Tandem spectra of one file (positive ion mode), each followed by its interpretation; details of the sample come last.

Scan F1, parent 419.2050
83.0505 -> I=23 = C5H7O+
87.0450 -> I=7 = C4H7O2+
89.0602 -> I=47 = C4H9O2+
101.0606 -> I=15 = C5H9O2+
103.0759 -> I=37 = C5H11O2+
108.0694 -> I=8
111.0444 -> I=81 = C6H7O2+
114.0929 -> I=71
121.0665 -> I=21 = C8H9O+
123.0918 -> I=169
124.0967 -> I=8
127.0763 -> I=8 = C7H11O2+
129.0547 -> I=41 = C6H9O3+
132.0562 -> I=8
133.0860 -> I=32 = C6H13O3+
147.1031 -> I=7
149.0709 -> I=55
155.0700 -> I=88
156.0759 -> I=6
158.1178 -> I=47
163.0297 -> I=9
165.0941 -> I=19
173.0810 -> I=71
185.0808 -> I=137 = C9H13O4+
186.0862 -> I=8
193.0997 -> I=10 = C10H18KO+
217.1071 -> I=47 = C10H17O5+
219.0761 -> I=36
229.1092 -> I=8 = C11H17O5+
230.1663 -> I=9
268.0838 -> I=76
271.1597 -> I=24
297.1395 -> I=9
363.2029 -> I=7
401.1883 -> I=28
419.2039 -> I=1000 = precursor
-> Ion formula probably C18H36KO8+. This ion alone may not settle the call. Retention time: 222 s.

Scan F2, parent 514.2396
83.0497 -> I=31
89.0602 -> I=142 = C4H9O2+
101.0602 -> I=24
103.0757 -> I=31
107.0706 -> I=237 = C4H11O3+
111.0443 -> I=189 = C6H7O2+
129.0546 -> I=40 = C6H9O3+
155.0702 -> I=568
156.0736 -> I=57
163.0276 -> I=16
173.0808 -> I=381
174.0842 -> I=39
175.0501 -> I=41 = C9H7N2O2+
193.0610 -> I=22
199.0964 -> I=55 = C10H15O4+
201.0654 -> I=18
217.1070 -> I=797 = C10H17O5+
218.1103 -> I=106
219.0763 -> I=1000 = C11H11N2O3+
220.0796 -> I=145
237.0867 -> I=20
261.1331 -> I=205 = C12H21O6+
262.1365 -> I=33
263.1027 -> I=46 = C13H15N2O4+
268.0833 -> I=239 = C12H14NO6+
273.0647 -> I=17
281.1129 -> I=324 = C13H17N2O5+
282.1161 -> I=56
323.1697 -> I=85 = C14H27O8+
325.1395 -> I=43 = C15H21N2O6+
391.1495 -> I=69
392.1525 -> I=18
435.1762 -> I=56 = C21H27N2O8+ loss of C2H9NO2
436.1769 -> I=17
497.2127 -> I=189 = C23H33N2O10+ loss of NH3
498.2167 -> I=69
-> Ion formula probably C23H36N3O10+. Retention time: 223 s.

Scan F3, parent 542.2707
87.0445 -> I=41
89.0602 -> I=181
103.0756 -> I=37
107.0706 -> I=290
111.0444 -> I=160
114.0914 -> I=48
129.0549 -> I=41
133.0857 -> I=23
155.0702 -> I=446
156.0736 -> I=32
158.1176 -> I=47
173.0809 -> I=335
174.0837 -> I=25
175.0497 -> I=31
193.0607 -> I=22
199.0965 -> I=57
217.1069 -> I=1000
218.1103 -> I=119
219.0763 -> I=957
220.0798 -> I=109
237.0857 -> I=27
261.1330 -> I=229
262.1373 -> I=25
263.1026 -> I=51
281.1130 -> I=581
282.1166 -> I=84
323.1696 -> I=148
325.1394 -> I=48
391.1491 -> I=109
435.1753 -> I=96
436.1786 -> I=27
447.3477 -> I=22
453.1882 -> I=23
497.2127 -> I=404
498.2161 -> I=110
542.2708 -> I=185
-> Neutral losses: C2H7N to 497.2127. By mass alone: 107.0706 C4H11O3+, 89.0602 C4H9O2+. Formula: undetermined. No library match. Retention time: 223 s.

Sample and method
Source: Homo sapiens
MS platform: Q Exactive
Study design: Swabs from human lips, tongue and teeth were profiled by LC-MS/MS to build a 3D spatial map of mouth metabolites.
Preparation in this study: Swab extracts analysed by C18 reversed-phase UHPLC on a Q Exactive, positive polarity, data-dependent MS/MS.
Material: mouth swab
Method: C18 RP-UHPLC, Q Exactive, positive mode
Project: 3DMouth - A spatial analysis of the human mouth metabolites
